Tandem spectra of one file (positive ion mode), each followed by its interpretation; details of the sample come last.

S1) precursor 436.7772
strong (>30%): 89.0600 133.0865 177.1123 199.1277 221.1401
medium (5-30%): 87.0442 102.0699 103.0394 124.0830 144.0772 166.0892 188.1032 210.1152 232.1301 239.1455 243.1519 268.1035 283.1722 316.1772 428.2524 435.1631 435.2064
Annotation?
By mass alone: 133.0865 C6H13O3+, 103.0394 C4H7O3+, 89.0600 C4H9O2+, 87.0442 C4H7O2+. Commonly read as 133.0865 (polyethylene glycol unit), 89.0600 (polyethylene glycol unit), though other structures fit. RT 209 s.

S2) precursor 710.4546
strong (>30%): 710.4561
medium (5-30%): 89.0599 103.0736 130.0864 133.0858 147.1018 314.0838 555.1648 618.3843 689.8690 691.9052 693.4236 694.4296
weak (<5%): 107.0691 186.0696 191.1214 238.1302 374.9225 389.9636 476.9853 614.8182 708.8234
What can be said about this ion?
Ion formula probably C31H68NO16+. RT 209 s.

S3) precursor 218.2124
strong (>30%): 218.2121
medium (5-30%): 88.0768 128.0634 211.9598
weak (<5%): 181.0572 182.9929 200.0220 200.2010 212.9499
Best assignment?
Ion formula probably C12H28NO2+. RT 210 s.

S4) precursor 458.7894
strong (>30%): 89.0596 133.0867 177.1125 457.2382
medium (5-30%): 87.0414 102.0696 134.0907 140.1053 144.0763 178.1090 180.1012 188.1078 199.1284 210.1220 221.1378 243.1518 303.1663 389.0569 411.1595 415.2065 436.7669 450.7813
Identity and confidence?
By mass alone: 144.0763 C5H10N3O2+, 133.0867 C6H13O3+, 89.0596 C4H9O2+. Commonly read as 133.0867 (polyethylene glycol unit), 89.0596 (polyethylene glycol unit), though other structures fit. RT 210 s.

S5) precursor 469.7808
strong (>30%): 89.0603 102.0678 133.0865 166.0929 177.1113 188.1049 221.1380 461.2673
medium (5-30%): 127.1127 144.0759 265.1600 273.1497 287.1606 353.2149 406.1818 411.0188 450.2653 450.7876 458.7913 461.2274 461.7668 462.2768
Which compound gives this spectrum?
By mass alone: 133.0865 C6H13O3+, 127.1127 C8H15O+, 89.0603 C4H9O2+. Commonly read as 133.0865 (polyethylene glycol unit), 89.0603 (polyethylene glycol unit), though other structures fit. RT 211 s.

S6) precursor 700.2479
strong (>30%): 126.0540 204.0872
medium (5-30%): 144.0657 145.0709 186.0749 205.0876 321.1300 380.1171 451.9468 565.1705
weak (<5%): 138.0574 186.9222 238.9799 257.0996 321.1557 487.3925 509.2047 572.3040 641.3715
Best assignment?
The ion is C31H42NO17+. Likely class: Organooxygen compounds. A better scan would help confirm this. Estimated probability 0.92. RT 211 s.
Peak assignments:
  565.1705 C30H29O11+ (CH13NO6 lost)
  321.1557 C14H25O8+
  204.0872 C8H14NO5+
  144.0657 C6H10NO3+

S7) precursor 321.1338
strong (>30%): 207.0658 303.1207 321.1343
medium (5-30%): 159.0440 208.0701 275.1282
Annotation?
Ion formula probably C17H21O6+. This ion alone may not settle the call. Estimated probability 0.89. RT 212 s.
Peak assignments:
  321.1343 C17H21O6+ precursor
  275.1282 C16H19O4+ (CH2O2 lost)
  207.0658 C11H11O4+ (C6H10O2 lost)
  159.0440 C10H7O2+ (C7H14O4 lost)

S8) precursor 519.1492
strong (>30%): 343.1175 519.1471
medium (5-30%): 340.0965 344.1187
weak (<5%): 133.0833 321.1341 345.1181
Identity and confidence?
[M+Na]+ of C23H28O12; a weak lead is mycophenolic acid acyl glucuronide, COc1c(C)c2c(c(O)c1CC=C(C)CCC(=O)OC1OC(C(=O)O)C(O)C(O)C1O)C(=O)OC2 or something close to it. Likely class: Organooxygen compounds. A better scan would help confirm this. Estimated probability 0.53. RT 212 s.
Chance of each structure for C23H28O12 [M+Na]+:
  mycophenolic acid acyl glucuronide, COc1c(C)c2c(c(O)c1CC=C(C)CCC(=O)OC1OC(C(=O)O)C(O)C(O)C1O)C(=O)OC2: 0.53
  mycophenolic acid glucuronide, COc1c(C)c2c(c(OC3OC(C(=O)O)C(O)C(O)C3O)c1CC=C(C)CCC(=O)O)C(=O)OC2: 0.23
  something else: 0.24
Peak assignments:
  519.1471 C23H28NaO12+ precursor
  321.1341 C17H21O6+ (C6H7NaO6 lost)

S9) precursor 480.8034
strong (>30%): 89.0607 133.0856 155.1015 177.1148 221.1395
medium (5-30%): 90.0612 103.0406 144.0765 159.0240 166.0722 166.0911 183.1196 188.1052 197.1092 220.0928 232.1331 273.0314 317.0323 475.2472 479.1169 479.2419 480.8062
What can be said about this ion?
By mass alone: 144.0765 C5H10N3O2+, 89.0607 C4H9O2+. Commonly read as 89.0607 (polyethylene glycol unit), though other structures fit. RT 214 s.

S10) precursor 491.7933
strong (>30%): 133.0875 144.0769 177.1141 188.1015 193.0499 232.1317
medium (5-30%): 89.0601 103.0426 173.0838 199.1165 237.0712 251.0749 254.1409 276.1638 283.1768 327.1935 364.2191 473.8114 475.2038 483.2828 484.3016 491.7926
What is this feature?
By mass alone: 144.0769 C5H10N3O2+, 89.0601 C4H9O2+. Commonly read as 89.0601 (polyethylene glycol unit), though other structures fit. RT 214 s.

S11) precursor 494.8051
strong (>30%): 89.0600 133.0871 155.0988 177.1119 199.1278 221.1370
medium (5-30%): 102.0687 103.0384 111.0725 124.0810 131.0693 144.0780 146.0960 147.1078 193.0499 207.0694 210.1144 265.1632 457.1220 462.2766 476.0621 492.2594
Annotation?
By mass alone: 146.0960 C10H12N+, 103.0384 C4H7O3+, 89.0600 C4H9O2+. Commonly read as 89.0600 (polyethylene glycol unit), though other structures fit. RT 216 s.

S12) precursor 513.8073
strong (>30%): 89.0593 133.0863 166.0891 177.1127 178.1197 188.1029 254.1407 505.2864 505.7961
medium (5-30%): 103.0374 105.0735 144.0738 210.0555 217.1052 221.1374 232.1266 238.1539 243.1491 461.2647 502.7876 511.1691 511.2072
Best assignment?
By mass alone: 133.0863 C6H13O3+, 89.0593 C4H9O2+. Commonly read as 133.0863 (polyethylene glycol unit), 89.0593 (polyethylene glycol unit), though other structures fit. RT 216 s.

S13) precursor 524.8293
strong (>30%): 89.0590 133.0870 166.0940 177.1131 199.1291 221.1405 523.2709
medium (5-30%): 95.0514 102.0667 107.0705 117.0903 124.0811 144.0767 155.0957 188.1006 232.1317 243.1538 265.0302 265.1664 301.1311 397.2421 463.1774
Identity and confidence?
By mass alone: 144.0767 C5H10N3O2+, 133.0870 C6H13O3+, 107.0705 C4H11O3+, 89.0590 C4H9O2+. Commonly read as 133.0870 (polyethylene glycol unit), 89.0590 (polyethylene glycol unit), though other structures fit. RT 217 s.

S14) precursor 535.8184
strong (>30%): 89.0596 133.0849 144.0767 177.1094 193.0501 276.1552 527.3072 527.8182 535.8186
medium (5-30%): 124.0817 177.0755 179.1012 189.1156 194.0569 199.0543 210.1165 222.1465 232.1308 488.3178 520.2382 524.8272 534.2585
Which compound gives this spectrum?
By mass alone: 144.0767 C5H10N3O2+, 89.0596 C4H9O2+. Commonly read as 89.0596 (polyethylene glycol unit), though other structures fit. RT 217 s.

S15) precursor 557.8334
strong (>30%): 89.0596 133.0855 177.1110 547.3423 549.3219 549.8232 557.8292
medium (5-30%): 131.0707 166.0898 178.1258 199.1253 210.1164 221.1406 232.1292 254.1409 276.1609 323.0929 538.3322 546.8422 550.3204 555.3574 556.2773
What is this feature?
By mass alone: 131.0707 C6H11O3+, 89.0596 C4H9O2+. Commonly read as 89.0596 (polyethylene glycol unit), though other structures fit. RT 220 s.

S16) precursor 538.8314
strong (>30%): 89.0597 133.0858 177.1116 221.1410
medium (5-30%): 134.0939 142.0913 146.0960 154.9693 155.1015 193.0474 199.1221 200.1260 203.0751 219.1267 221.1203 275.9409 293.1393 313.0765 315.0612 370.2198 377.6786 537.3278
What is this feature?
By mass alone: 146.0960 C10H12N+, 89.0597 C4H9O2+. Commonly read as 89.0597 (polyethylene glycol unit), though other structures fit. RT 221 s.

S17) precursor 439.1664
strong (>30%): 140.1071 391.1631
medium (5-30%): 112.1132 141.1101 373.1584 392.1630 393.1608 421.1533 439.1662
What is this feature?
Candidate ion formulas, none certain: C17H32N2O7PS+ 0.24. Losses from the precursor: CH2O2 to 393.1608, CH4S to 391.1631. RT 223 s.

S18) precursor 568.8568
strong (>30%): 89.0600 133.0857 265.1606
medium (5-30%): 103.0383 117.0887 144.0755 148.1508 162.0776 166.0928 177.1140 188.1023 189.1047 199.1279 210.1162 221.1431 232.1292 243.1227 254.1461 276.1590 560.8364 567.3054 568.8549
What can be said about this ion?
By mass alone: 103.0383 C4H7O3+, 89.0600 C4H9O2+. Commonly read as 89.0600 (polyethylene glycol unit), though other structures fit. RT 223 s.

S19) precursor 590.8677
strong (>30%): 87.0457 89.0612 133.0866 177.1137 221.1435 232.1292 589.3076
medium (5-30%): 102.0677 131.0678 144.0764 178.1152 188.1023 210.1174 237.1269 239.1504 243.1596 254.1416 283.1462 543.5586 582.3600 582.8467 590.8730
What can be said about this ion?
By mass alone: 144.0764 C5H10N3O2+, 133.0866 C6H13O3+. Commonly read as 133.0866 (polyethylene glycol unit), though other structures fit. RT 224 s.

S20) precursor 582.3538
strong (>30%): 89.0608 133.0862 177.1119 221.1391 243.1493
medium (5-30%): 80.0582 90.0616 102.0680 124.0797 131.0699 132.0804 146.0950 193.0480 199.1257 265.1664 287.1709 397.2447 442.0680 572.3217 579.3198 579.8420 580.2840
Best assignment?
By mass alone: 132.0804 C9H10N+. RT 224 s.

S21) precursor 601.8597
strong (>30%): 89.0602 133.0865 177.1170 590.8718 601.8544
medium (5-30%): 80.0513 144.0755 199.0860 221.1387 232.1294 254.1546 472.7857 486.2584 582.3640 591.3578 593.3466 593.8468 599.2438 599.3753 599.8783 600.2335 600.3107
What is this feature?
By mass alone: 133.0865 C6H13O3+, 89.0602 C4H9O2+. Commonly read as 133.0865 (polyethylene glycol unit), 89.0602 (polyethylene glycol unit), though other structures fit. RT 224 s.

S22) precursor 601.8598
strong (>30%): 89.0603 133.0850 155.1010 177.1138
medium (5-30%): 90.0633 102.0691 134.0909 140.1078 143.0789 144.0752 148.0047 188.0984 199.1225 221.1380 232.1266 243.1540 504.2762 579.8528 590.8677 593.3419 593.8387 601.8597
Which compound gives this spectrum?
By mass alone: 140.1078 C8H14NO+, 89.0603 C4H9O2+. Commonly read as 89.0603 (polyethylene glycol unit), though other structures fit. RT 226 s.

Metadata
Organism or sample type: Homo sapiens
MS platform: maXis impact HD
Material: stool (fecal swab)
Method: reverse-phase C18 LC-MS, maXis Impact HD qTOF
Extract: 90% ethanol-water
Project: American Gut Phase 1 - Metabolomics
Accession: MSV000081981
